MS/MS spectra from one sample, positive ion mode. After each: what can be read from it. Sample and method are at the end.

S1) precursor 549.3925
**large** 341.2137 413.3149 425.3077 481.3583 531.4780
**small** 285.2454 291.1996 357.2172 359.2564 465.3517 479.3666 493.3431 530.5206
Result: Ion formula probably C36H53O4+. This scan alone may not settle the call. Much of the strong signal is not assigned to this ion. Retention time: 17.4 min.

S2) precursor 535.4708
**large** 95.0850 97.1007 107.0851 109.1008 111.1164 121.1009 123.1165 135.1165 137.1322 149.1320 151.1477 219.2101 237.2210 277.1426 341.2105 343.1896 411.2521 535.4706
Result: By mass alone: 151.1477 C11H19+, 149.1320 C11H17+, 137.1322 C10H17+, 135.1165 C10H15+, 123.1165 C9H15+, 121.1009 C9H13+, 111.1164 C8H15+, 109.1008 C8H13+, 107.0851 C8H11+, 97.1007 C7H13+, 95.0850 C7H11+. Retention time: 14.2 min.

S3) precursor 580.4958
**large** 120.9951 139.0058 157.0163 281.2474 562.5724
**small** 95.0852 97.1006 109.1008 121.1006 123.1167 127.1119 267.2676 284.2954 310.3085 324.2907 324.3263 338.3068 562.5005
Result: By mass alone: 123.1167 C9H15+, 109.1008 C8H13+, 95.0852 C7H11+. Retention time: 16.8 min.

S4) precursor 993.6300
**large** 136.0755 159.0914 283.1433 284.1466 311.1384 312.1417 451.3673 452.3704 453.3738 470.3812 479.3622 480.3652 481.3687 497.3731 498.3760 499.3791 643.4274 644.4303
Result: By mass alone: 159.0914 C10H11N2+, 136.0755 C8H10NO+. Possible markers: 159.0914 (tryptophan immonium), 136.0755 (tyrosine immonium). Retention time: 13.8 min.

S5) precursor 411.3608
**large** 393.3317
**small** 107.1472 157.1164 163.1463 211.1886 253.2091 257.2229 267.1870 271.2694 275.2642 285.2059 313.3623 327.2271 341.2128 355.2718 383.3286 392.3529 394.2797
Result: Ion formula probably C29H47O+. This scan alone may not settle the call. Retention time: 13.7 min.

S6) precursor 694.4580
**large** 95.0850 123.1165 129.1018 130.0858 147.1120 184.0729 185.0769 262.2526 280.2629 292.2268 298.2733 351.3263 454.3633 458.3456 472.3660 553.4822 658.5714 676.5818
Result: By mass alone: 147.1120 C6H15N2O2+, 130.0858 C6H12NO2+, 129.1018 C6H13N2O+, 123.1165 C9H15+, 95.0850 C7H11+. Retention time: 17.3 min.

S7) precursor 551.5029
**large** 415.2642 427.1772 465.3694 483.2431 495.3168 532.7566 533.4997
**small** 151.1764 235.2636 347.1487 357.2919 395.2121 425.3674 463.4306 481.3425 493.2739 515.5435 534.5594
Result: The ion is C35H67O4+. This scan alone may not settle the call. Retention time: 16.8 min.

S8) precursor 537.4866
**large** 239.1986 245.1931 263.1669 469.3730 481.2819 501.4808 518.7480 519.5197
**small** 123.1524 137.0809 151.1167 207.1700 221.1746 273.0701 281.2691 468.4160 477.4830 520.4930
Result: Ion formula probably C34H65O4+. This scan alone may not settle the call. Retention time: 16.2 min.

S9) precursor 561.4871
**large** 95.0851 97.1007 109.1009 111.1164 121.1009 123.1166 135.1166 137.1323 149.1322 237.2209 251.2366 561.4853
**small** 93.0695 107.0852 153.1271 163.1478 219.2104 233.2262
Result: Ion formula probably C36H65O4+. Retention time: 14.6 min.
Peak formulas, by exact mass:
  93.0695 = C7H9+
  95.0851 = C7H11+
  97.1007 = C7H13+
  107.0852 = C8H11+
  109.1009 = C8H13+
  111.1164 = C8H15+
  121.1009 = C9H13+
  123.1166 = C9H15+
  135.1166 = C10H15+
  137.1323 = C10H17+
  149.1322 = C11H17+
  153.1271 = C10H17O+
  163.1478 = C12H19+
  219.2104 = C16H27+
  233.2262 = C17H29+
  237.2209 = C16H29O+
  251.2366 = C17H31O+
  561.4853 = precursor

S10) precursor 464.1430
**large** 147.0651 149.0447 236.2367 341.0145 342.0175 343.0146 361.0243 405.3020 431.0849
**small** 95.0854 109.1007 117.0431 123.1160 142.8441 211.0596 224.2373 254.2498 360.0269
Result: By mass alone: 123.1160 C9H15+, 109.1007 C8H13+, 95.0854 C7H11+. Retention time: 16.8 min.

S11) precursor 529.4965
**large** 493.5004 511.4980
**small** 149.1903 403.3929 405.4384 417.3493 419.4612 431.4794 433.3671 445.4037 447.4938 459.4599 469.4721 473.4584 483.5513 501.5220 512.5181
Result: Ion formula probably C36H65O2+. This scan alone may not settle the call. Much of the strong signal is not assigned to this ion. Retention time: 16.9 min.

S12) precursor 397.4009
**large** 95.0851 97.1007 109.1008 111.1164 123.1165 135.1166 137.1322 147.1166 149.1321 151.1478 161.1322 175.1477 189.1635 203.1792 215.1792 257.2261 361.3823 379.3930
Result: Likely formula C26H52O2 ([M+H]+, ion C26H53O2+). Likely class: Fatty Acyls. Confidence 0.78. Retention time: 15.6 min.
Peak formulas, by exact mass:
  95.0851 = C7H11+
  97.1007 = C7H13+
  109.1008 = C8H13+
  111.1164 = C8H15+
  123.1165 = C9H15+
  135.1166 = C10H15+
  137.1322 = C10H17+
  149.1321 = C11H17+
  151.1478 = C11H19+
  361.3823 = C26H49+ (2 H2O lost)
  379.3930 = C26H51O+ (H2O lost)

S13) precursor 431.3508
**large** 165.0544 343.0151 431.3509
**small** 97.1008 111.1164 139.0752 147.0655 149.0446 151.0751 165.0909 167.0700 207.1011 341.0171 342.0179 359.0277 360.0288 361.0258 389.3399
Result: Ion formula probably C28H47O3+. This spectrum alone may not be enough to confirm it. Retention time: 16.9 min.

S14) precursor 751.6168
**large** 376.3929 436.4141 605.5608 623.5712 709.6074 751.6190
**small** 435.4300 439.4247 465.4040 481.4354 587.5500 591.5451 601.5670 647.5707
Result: Losses from the precursor: C2H2O to 709.6074, C6H10O4 to 605.5608. Ranked ion formulas (unconfirmed): C44H83N2O7+ 0.36. Retention time: 15.7 min.

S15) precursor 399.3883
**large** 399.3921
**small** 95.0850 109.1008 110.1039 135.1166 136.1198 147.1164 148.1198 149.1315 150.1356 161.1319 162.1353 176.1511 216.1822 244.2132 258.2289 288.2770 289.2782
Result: By mass alone: 161.1319 C12H17+, 149.1315 C11H17+, 147.1164 C11H15+, 135.1166 C10H15+, 109.1008 C8H13+, 95.0850 C7H11+. Retention time: 15.8 min.

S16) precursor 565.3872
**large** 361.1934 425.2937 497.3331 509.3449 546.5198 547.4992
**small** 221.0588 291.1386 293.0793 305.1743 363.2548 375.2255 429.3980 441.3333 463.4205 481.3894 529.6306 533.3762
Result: Ion formula probably C36H53O5+. This scan alone may not settle the call. Much of the strong signal is not assigned to this ion. Retention time: 14.7 min.

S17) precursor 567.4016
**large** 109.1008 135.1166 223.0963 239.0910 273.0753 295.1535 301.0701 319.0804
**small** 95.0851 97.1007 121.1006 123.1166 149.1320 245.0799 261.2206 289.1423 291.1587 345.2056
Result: By mass alone: 135.1166 C10H15+, 123.1166 C9H15+, 109.1008 C8H13+, 95.0851 C7H11+. Ranked ion formulas (unconfirmed): C29H60O8P+ 0.13. Retention time: 14.3 min.

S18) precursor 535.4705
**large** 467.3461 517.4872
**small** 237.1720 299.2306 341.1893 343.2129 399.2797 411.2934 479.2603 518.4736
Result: The ion is C34H63O4+. This scan alone may not settle the call. Much of the strong signal is not assigned to this ion. Retention time: 18.1 min.

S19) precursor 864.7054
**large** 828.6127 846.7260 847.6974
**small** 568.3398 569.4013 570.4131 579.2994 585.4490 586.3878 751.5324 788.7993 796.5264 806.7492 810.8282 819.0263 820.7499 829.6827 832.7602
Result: Ion formula probably C55H94NO6+. Retention time: 15.0 min.

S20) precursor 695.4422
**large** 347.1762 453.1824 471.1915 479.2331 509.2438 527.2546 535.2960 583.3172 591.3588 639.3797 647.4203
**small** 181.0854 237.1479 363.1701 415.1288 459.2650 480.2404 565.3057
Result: Losses from the precursor: C4H8 to 639.3797. Ranked ion formulas (unconfirmed): C42H64O6P+ 0.17. Retention time: 16.2 min.

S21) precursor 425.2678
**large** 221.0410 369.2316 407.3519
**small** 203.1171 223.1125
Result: Ion formula probably C27H37O4+. This scan alone may not settle the call. Much of the strong signal is not assigned to this ion. Retention time: 14.9 min.

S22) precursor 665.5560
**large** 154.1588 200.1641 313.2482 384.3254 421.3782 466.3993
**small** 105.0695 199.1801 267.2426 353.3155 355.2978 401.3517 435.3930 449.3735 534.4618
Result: By mass alone: 154.1588 C10H20N+. Ranked ion formulas (unconfirmed): C38H73N4O5+ 0.10. Retention time: 14.0 min.

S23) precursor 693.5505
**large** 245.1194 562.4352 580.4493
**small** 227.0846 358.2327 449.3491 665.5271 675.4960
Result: Ranked ion formulas (unconfirmed): C37H78N2O7P+ 0.42. Retention time: 14.1 min.

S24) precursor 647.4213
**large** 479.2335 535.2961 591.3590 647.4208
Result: Losses from the precursor: C4H8 to 591.3590. Ranked ion formulas (unconfirmed): C30H63O14+ 0.28. Retention time: 15.1 min.

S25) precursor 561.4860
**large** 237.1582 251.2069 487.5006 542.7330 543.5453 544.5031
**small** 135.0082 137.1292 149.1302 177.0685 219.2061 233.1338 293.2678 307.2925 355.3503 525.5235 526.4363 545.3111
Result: The ion is C36H65O4+. This scan alone may not settle the call. Much of the strong signal is not assigned to this ion. Retention time: 18.3 min.

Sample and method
Source given for the study: soil microbial community
MS platform: LTQ Orbitrap Velos Pro
Sample metadata: method: LC-MS/MS positive mode, reversed-phase lipidomics; treatment: rewetting with water to 19% gravimetric water; material: arid grassland soil; time: 90 min after wet-up
Data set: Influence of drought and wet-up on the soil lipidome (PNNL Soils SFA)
